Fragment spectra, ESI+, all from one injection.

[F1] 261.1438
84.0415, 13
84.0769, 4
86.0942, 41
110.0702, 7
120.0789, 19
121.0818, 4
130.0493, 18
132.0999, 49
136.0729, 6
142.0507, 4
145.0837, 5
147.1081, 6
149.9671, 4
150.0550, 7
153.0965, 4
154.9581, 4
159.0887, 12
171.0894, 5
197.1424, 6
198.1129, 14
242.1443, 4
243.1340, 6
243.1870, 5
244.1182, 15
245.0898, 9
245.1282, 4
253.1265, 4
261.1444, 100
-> Composition C11H21N2O5+; not identified further. A better scan would help confirm this. RT 2.0 min.

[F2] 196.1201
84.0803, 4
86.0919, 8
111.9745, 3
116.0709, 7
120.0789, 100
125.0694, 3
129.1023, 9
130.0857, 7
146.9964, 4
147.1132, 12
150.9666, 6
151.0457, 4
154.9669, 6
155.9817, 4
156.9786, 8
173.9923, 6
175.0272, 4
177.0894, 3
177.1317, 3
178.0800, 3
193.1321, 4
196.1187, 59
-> Small ions: 129.1023 C6H13N2O+. Formula: undetermined. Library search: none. RT 2.0 min.

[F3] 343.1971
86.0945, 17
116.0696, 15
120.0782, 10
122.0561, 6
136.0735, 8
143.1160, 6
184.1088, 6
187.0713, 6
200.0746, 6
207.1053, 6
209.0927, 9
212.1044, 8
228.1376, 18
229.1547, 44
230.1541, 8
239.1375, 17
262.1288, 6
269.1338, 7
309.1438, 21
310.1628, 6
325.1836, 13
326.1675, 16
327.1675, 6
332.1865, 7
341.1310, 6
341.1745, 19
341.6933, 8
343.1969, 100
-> Tentative composition C15H27N4O5+. A better scan would help confirm this. RT 2.0 min.

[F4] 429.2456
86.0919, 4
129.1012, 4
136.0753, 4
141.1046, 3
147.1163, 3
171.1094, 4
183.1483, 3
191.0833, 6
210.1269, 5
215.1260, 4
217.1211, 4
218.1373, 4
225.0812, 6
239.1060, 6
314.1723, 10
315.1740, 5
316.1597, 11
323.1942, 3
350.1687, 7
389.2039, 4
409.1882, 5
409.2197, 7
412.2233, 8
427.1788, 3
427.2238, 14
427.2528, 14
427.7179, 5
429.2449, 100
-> Small ions: 147.1163 C11H15+, 136.0753 C8H10NO+. Often a marker: 136.0753 (tyrosine immonium); isomers are possible. Formula: undetermined. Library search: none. RT 2.0 min.

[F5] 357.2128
84.0802, 14 <C5H10N+>
86.0936, 19
110.0683, 16
114.0534, 12
116.0677, 20
120.0770, 11 <C3H10N3O2+>
127.0822, 14
129.0981, 25
132.1010, 100 <C6H14NO2+>
136.0747, 14 <C8H10NO+>
155.0805, 14 <C7H11N2O2+>
173.0916, 15 <C7H13N2O3+>
175.1146, 13
181.0959, 44 <C9H13N2O2+>
182.0830, 13 <C12H10N2+•>
187.1085, 22
197.1269, 13 <C10H17N2O2+>
199.1075, 12 <C9H15N2O3+>
200.1291, 30 <C13H16N2+•>
209.0902, 53 <C10H13N2O3+>
211.1465, 11
229.1515, 41
244.1281, 31 <C10H18N3O4+>
328.1607, 15
339.2010, 25 <C16H27N4O4+>
340.1883, 59
341.1937, 29
357.2122, 75 <C16H29N4O5+ (precursor)>
-> C16H29N4O5+; most likely C16H28N4O5 as [M+H]+. No structure assigned. A better scan would help confirm this. (p = 0.88). RT 2.0 min.

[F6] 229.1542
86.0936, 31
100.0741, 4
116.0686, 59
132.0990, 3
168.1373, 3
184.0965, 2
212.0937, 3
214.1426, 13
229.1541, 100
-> Composition C11H21N2O3+; not identified further. A better scan would help confirm this. RT 2.0 min.

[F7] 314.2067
84.0787, 5
85.0305, 3
86.0942, 9
110.0689, 6
116.0664, 7
129.1017, 6 <C6H13N2O+>
135.0437, 3
136.0721, 3
169.0993, 7
169.1349, 11
171.1069, 4
171.1513, 4
185.0921, 3
185.1106, 5
197.1274, 20 <C10H17N2O2+>
213.1227, 3
215.1387, 96 <C10H19N2O3+>
216.1412, 13
244.0173, 4
255.1419, 3
268.1986, 5
269.2126, 4
272.1782, 3
278.1358, 4
312.1935, 6
312.6722, 4
314.2067, 100 <C15H28N3O4+ (precursor)>
-> C15H28N3O4+; most likely C15H27N3O4 as [M+H]+. No structure assigned. A better scan would help confirm this. (p = 0.91). RT 2.0 min.

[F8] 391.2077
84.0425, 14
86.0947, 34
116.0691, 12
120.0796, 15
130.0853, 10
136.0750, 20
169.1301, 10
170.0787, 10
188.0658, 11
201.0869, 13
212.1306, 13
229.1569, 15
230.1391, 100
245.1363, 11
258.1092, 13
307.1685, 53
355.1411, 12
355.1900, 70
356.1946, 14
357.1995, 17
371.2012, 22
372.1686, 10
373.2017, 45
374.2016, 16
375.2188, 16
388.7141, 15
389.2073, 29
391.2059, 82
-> Tentative composition C17H31N2O8+. A better scan would help confirm this. RT 2.0 min.

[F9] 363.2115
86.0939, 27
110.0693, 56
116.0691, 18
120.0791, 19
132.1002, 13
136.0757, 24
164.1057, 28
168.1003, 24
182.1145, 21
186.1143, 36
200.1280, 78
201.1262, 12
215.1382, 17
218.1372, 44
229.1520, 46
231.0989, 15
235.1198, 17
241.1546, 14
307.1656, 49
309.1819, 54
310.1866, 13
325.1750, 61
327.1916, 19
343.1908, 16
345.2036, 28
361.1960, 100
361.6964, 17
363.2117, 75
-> Tentative composition C16H31N2O7+. A better scan would help confirm this. RT 2.0 min.

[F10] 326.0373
86.0941, 2
116.0680, 2
162.0086, 1
166.0828, 2
188.0130, 3
206.9800, 2
211.1459, 3
213.1211, 5
219.0227, 1 <C10H7N2O2S+>
232.0280, 3 <C9H6N5OS+>
233.0371, 14
234.0444, 2 <C9H8N5OS+>
246.0437, 11 <C10H8N5OS+>
252.0000, 5 <C8H6N5OS2+>
260.0206, 4
261.0315, 8 <C10H7N5O2S+•>
262.0388, 3 <C10H8N5O2S+>
263.9995, 5 <C9H6N5OS2+>
265.0077, 3
279.0240, 4 <C10H9N5OS2+•>
279.9958, 15
280.9974, 3
295.0188, 6 <C10H9N5O2S2+•>
308.0267, 18 <C11H10N5O2S2+>
309.0280, 3
324.1674, 1
324.1894, 2
326.0371, 100 <C11H12N5O3S2+ (precursor)>
-> Likely Urothion, CSc1c(C(O)CO)sc2nc3nc(N)[nH]c(=O)c3nc12 (C11H11N5O3S2, [M+H]+). (p = 0.76). RT 2.0 min.
Chance of each structure for C11H11N5O3S2 [M+H]+: Urothion, CSc1c(C(O)CO)sc2nc3nc(N)[nH]c(=O)c3nc12 76%; something else 24%

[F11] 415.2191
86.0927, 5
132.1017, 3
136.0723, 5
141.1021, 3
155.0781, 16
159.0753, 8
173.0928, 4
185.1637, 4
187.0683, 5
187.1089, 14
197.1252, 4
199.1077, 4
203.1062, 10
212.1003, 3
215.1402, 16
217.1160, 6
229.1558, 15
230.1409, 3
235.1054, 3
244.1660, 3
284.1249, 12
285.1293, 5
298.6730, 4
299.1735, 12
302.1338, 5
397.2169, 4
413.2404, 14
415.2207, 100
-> Small ions: 159.0753 C6H11N2O3+, 141.1021 C7H13N2O+, 132.1017 C6H14NO2+. Formula: undetermined. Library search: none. RT 2.1 min.

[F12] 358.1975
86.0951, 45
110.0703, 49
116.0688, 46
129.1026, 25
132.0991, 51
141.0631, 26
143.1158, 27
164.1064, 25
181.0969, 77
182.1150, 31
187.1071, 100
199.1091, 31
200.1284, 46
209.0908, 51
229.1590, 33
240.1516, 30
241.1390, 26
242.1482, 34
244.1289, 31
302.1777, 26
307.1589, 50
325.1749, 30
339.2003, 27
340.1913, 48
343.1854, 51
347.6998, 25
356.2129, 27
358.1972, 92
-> Tentative composition C16H28N3O6+. RT 2.1 min.

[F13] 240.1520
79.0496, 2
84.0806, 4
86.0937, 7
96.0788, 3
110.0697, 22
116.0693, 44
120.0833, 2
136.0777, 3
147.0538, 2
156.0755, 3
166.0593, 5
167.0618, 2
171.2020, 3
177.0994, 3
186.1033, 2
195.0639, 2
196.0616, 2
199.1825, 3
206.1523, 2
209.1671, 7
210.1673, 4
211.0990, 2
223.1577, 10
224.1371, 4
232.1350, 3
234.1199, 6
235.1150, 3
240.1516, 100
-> Small ions: 84.0806 C5H10N+. Formula: undetermined. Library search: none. RT 2.1 min.

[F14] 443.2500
86.0923, 5
100.0752, 3 <C5H10NO+>
116.0686, 15
153.1375, 9 <C9H17N2+>
154.1210, 6
181.1324, 14 <C10H17N2O+>
187.1052, 4
199.1436, 7 <C10H19N2O2+>
201.1232, 12 <C9H17N2O3+>
211.1410, 3
212.1052, 4
213.1227, 5 <C10H17N2O3+>
217.1149, 4
227.1008, 26 <C10H15N2O4+>
228.1028, 5
229.1175, 7 <C10H17N2O4+>
244.1291, 4 <C10H18N3O4+>
245.1160, 4
282.1805, 6 <C14H24N3O3+>
300.1924, 6
311.1604, 3 <C15H23N2O5+>
328.1877, 21
425.2446, 4
426.2240, 5 <C20H32N3O7+>
440.2526, 4
441.2191, 4
441.2524, 5
443.2480, 100 <C20H35N4O7+ (precursor)>
-> C20H35N4O7+; most likely C20H34N4O7 as [M+H]+. No structure assigned. A better scan would help confirm this. (p = 0.71). RT 2.1 min.

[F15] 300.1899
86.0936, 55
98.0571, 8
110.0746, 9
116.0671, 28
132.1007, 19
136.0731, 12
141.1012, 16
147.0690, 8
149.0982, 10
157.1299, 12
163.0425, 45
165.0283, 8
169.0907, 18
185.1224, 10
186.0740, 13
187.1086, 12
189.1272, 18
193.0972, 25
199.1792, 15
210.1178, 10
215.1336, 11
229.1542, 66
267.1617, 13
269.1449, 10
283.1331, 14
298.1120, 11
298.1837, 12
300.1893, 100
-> Composition C14H26N3O4+; not identified further. A better scan would help confirm this. RT 2.1 min.

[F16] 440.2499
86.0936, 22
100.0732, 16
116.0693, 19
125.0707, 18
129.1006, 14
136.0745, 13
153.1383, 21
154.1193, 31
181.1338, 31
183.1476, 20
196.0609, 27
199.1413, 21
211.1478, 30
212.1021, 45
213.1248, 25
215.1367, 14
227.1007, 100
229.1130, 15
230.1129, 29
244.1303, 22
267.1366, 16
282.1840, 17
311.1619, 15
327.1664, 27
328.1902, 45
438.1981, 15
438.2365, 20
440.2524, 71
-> Small ions: 153.1383 C9H17N2+, 125.0707 C6H9N2O+, 116.0693 C5H10NO2+. Formula: undetermined. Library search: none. RT 2.1 min.

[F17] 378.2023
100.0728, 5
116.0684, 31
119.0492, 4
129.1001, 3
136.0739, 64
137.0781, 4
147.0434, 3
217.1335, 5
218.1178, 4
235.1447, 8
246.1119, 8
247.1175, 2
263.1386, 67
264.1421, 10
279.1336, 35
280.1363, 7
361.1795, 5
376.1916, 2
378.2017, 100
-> Tentative composition C19H28N3O5+. A better scan would help confirm this. RT 2.1 min.

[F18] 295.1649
84.0422, 7
84.0779, 9
86.0937, 13
98.0590, 4
116.0667, 6
119.0471, 6
120.0780, 36
121.0631, 4
121.0853, 6 <C5H13O3+>
129.0996, 6
131.0500, 3
132.1021, 3
133.1004, 4
136.0744, 100 <C8H10NO+>
137.0761, 7
166.0842, 37
232.0977, 4
247.1183, 3
250.1557, 4
278.1046, 7
278.1411, 4
293.1283, 3
295.1642, 55 <C15H23N2O4+ (precursor)>
-> C15H23N2O4+; most likely C15H22N2O4 as [M+H]+. No structure assigned. A better scan would help confirm this. (p = 0.85). RT 2.1 min.
Chance of each structure for C15H22N2O4 [M+H]+: H-Tyr-Leu-OH, CC(C)CC(NC(=O)C(N)Cc1ccc(O)cc1)C(=O)O 8%; H-Leu-Tyr-OH, CC(C)CC(N)C(=O)NC(Cc1ccc(O)cc1)C(=O)O 7%; H-Tyr-Ile-OH, CCC(C)C(NC(=O)C(N)Cc1ccc(O)cc1)C(=O)O 4%; CCCCC(NC(=O)C(N)Cc1ccc(O)cc1)C(=O)O 3%; something else 78%

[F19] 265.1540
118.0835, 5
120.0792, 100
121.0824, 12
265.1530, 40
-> Composition C14H21N2O3+; not identified further. A better scan would help confirm this. RT 2.1 min.

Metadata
Sample origin: Mus musculus
Mass spectrometer: maXis
Study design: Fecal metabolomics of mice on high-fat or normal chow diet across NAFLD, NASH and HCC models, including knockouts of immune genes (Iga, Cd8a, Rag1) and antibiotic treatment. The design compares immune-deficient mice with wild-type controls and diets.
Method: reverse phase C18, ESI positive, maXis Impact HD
Time: 11 months
Extract: ethanol-water (9:1)
Antibiotics: none
Strain: C57Bl/6
Material: feces
Health: NASH, HCC, no IgA
Treatment: high-fat diet
Genotype: Iga knockout
Data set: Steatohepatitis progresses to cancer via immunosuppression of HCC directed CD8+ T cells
